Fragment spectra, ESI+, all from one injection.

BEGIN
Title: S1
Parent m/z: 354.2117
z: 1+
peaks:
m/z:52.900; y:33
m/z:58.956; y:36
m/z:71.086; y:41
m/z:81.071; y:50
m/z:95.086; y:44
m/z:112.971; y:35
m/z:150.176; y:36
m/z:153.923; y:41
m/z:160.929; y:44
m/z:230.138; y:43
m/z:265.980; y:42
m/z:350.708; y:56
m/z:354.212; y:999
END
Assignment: Best ion formula, uncertain: C21H30NaO3+. The selected precursor is its M+1 isotope peak. Retention time: 6.6 min.

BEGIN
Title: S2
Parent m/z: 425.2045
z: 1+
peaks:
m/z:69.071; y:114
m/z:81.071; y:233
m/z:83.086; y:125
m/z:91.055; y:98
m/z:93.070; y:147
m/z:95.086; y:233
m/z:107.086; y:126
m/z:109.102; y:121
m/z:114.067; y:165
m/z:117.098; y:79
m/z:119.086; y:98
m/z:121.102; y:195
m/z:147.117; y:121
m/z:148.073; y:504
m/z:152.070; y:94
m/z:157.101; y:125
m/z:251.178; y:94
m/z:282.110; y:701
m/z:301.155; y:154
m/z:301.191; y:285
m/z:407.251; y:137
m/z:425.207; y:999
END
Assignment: Low-mass fragments fit 157.101 C12H13+, 147.117 C11H15+, 121.102 C9H13+, 119.086 C9H11+, 109.102 C8H13+, 107.086 C8H11+, 95.086 C7H11+, 93.070 C7H9+, 81.071 C6H9+. Retention time: 4.1 min.

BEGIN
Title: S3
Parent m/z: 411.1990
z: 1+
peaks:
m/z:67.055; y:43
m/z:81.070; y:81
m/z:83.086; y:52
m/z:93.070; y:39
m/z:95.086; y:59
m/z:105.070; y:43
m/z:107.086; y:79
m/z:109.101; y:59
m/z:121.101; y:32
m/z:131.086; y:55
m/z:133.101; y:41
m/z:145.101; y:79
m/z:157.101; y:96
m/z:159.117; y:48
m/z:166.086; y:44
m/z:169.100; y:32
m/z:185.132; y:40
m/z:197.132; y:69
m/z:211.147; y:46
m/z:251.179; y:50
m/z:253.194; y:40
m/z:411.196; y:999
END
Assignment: Low-mass fragments fit 159.117 C12H15+, 157.101 C12H13+, 133.101 C10H13+, 131.086 C10H11+, 121.101 C9H13+, 109.101 C8H13+, 107.086 C8H11+, 105.070 C8H9+, 95.086 C7H11+, 93.070 C7H9+, 83.086 C6H11+, 81.070 C6H9+, 67.055 C5H7+. Retention time: 4.2 min.

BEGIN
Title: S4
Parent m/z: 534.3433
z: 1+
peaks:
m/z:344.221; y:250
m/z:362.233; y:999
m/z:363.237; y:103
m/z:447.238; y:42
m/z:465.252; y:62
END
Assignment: Tentative formulas, best first: C30H48NO7+, score 0.36. Retention time: 4.5 min.

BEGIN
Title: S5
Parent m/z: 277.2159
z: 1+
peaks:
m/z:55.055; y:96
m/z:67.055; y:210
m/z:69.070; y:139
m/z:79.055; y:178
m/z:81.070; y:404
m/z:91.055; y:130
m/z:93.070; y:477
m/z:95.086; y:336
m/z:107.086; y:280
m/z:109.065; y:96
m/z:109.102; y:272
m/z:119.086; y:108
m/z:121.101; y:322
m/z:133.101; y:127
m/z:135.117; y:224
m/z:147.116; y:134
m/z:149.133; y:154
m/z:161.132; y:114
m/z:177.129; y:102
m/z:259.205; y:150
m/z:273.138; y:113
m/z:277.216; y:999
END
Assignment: Mass differences fit H2O to 259.205. Low-mass fragments fit 161.132 C12H17+, 149.133 C11H17+, 135.117 C10H15+, 133.101 C10H13+, 121.101 C9H13+, 119.086 C9H11+, 109.102 C8H13+, 109.065 C7H9O+, 107.086 C8H11+, 95.086 C7H11+, 93.070 C7H9+, 91.055 C7H7+, 81.070 C6H9+, 79.055 C6H7+, 69.070 C5H9+. Often a marker: 91.055 (benzyl or tropylium); isomers are possible. Retention time: 5.4 min.

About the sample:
Species: Rattus norvegicus
Instrument: Q Exactive
Treatment: prebiotic diet (GOS and polydextrose)
Method: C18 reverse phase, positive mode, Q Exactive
Time: time point 2
Latitude and longitude as deposited: 42.06 N, 87.67 W
Extract: methanol-water methanol-water (1:1)
Strain: Sprague Dawley
Material: feces
Data set: ONR Primary - Stool and Plasma
Accession: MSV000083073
